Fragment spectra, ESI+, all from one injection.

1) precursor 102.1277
**> 70 %** 102.128 [precursor]
**10–30 %** 74.096 [C4H12N+ (loss of C2H4)],58.065 [C3H8N+ (loss of C3H8)]
**≤ 10 %** 99.942,72.081 [C4H10N+ (loss of C2H6)]
Interpretation: Likely Triethylamine, CCN(CC)CC (C6H15N, [M+H]+). Class: Organonitrogen compounds. Confidence 0.77. It comes off at 3.3 min. CE 57.
Structure candidates for C6H15N [M+H]+, most likely first: 77% Triethylamine, CCN(CC)CC; 23% none of these

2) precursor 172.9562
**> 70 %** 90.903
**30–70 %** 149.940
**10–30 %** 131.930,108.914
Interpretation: Likely inorganic or metal-containing ion. Confidence 0.80. It comes off at 3.3 min. CE 57.

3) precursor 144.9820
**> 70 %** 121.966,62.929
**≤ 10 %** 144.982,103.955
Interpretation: Likely inorganic or metal-containing ion. Confidence 0.80. It comes off at 3.3 min. CE 57.

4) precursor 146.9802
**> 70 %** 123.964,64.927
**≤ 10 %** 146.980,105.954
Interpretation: Likely inorganic or metal-containing ion. Confidence 0.80. It comes off at 3.3 min. CE 57.

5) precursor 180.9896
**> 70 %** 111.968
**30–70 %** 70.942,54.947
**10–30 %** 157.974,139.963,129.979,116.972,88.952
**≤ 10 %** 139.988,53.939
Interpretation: Likely inorganic or metal-containing ion. Confidence 0.80. It comes off at 3.3 min. CE 57.

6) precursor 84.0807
**> 70 %** 84.081 [precursor]
**30–70 %** 56.049 [C3H6N+ (loss of C2H4)]
**10–30 %** 55.030
Interpretation: Ion C5H10N+, likely [M+H]+ of C5H9N; structure open. A better scan would help confirm this. Confidence 0.71. It comes off at 3.3 min. CE 57.
Structure candidates for C5H9N [M+H]+, most likely first: 29% Pentanenitrile, CCCCC#N; 3% 2-Methylbutyronitrile, CCC(C)C#N; 68% none of these

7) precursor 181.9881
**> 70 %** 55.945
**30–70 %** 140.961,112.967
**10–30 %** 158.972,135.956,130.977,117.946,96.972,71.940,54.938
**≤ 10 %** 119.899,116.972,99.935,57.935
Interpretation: Likely inorganic or metal-containing ion. Confidence 0.80. It comes off at 3.3 min. CE 57.

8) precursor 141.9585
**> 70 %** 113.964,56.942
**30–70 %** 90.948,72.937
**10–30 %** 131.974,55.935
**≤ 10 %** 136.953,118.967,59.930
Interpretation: Likely inorganic or metal-containing ion. Confidence 0.80. It comes off at 3.3 min. CE 57.

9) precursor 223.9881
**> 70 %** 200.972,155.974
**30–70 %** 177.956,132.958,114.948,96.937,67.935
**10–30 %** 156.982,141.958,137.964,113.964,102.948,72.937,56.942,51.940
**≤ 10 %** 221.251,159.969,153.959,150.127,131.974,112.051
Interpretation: Likely inorganic or metal-containing ion. Confidence 0.80. The spectrum may be mixed. It comes off at 3.3 min. CE 57.

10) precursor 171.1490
**> 70 %** 171.150 [precursor],72.044 [C3H6NO+ (loss of C6H13N)]
**30–70 %** 147.945,89.071 [C3H9N2O+ (loss of C6H10)],88.908,55.054 [C4H7+]
**10–30 %** 83.085 [C6H11+ (loss of C3H8N2O)]
**≤ 10 %** 165.956,132.877,102.919,98.981,84.908,72.937
Interpretation: Likely 3-Cyclohexyl-1,1-dimethylurea, CN(C)C(=O)NC1CCCCC1 (C9H18N2O, [M+H]+). Confidence 0.71. It comes off at 3.3 min. CE 57.
Structure candidates for C9H18N2O [M+H]+, most likely first: 71% 3-Cyclohexyl-1,1-dimethylurea, CN(C)C(=O)NC1CCCCC1; 29% none of these

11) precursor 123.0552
**> 70 %** 123.055 [precursor]
**30–70 %** 80.049 [C5H6N+ (loss of HNCO)]
**10–30 %** 96.044 [C5H6NO+ (loss of HCN)]
**≤ 10 %** 106.030 [C6H4NO+ (loss of NH3)],89.874,53.039 [C4H5+ (loss of C2H2N2O)]
Interpretation: [M+H]+ of C6H6N2O; probably Nicotinamide, NC(=O)c1cccnc1 or a near isomer. Class: Pyridines and derivatives. Confidence 0.75. It comes off at 3.3 min. CE 57.
Structure candidates for C6H6N2O [M+H]+, most likely first: 45% Nicotinamide, NC(=O)c1cccnc1; 55% none of these

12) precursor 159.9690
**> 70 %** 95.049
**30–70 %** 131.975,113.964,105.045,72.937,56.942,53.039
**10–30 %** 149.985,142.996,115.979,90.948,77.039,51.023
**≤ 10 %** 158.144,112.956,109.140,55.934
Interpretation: Reads as iron adduct ion (FeC3H6NO3+). Confidence 0.97. It comes off at 3.3 min. CE 57.

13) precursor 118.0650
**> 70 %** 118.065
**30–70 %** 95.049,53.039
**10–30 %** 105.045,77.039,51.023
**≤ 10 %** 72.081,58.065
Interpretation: Composition C8H8N+; not identified further. It comes off at 3.3 min. CE 57.

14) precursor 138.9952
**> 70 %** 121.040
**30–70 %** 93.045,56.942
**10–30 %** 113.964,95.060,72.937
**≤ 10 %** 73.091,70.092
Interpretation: Likely inorganic or metal-containing ion. A better scan would help confirm this. Confidence 0.78. It comes off at 3.3 min. CE 57.

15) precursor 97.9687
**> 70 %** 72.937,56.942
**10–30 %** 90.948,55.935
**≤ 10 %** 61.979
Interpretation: Likely inorganic or metal-containing ion. Confidence 0.80. It comes off at 3.3 min. CE 57.

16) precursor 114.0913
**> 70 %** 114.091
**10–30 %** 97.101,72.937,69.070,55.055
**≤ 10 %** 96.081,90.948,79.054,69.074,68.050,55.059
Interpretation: Ion C6H12NO+, likely [M+H]+ of C6H11NO; structure open. The spectrum may be mixed. It comes off at 3.3 min. CE 57.

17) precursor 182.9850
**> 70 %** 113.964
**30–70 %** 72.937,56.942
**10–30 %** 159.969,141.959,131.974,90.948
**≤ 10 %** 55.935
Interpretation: Likely inorganic or metal-containing ion. Confidence 0.80. It comes off at 3.3 min. CE 57.

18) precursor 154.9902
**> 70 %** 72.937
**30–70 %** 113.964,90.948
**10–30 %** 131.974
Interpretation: Likely inorganic or metal-containing ion. Confidence 0.80. It comes off at 3.3 min. CE 57.

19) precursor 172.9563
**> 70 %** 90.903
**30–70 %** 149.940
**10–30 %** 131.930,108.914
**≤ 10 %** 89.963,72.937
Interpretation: Likely inorganic or metal-containing ion. Confidence 0.80. It comes off at 3.3 min. CE 57.

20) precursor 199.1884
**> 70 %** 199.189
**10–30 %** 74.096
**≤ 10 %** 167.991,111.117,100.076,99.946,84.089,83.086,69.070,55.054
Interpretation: Tentatively Azacyclotridecan-2-one, O=C1CCCCCCCCCCCN1 (C12H23NO, [M+H]+). The selected precursor is its M+1 isotope peak. Confidence 0.69. It comes off at 3.3 min. CE 57.

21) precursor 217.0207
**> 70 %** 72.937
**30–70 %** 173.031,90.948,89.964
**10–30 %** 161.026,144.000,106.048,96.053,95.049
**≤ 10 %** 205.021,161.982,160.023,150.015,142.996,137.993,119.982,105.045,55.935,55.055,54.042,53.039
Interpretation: Reads as iron adduct ion (FeC5H13N4S+). Confidence 0.66. It comes off at 3.3 min. CE 57.

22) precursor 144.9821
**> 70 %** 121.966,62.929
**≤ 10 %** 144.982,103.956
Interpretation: Likely inorganic or metal-containing ion. Confidence 0.80. It comes off at 3.3 min. CE 57.

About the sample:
Acquired on: Thermo Q Exactive HF hybrid Orbitrap
Study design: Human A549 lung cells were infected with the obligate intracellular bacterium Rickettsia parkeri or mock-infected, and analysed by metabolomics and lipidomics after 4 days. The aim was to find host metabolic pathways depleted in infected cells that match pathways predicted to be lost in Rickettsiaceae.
Sample: run type: blank
Title: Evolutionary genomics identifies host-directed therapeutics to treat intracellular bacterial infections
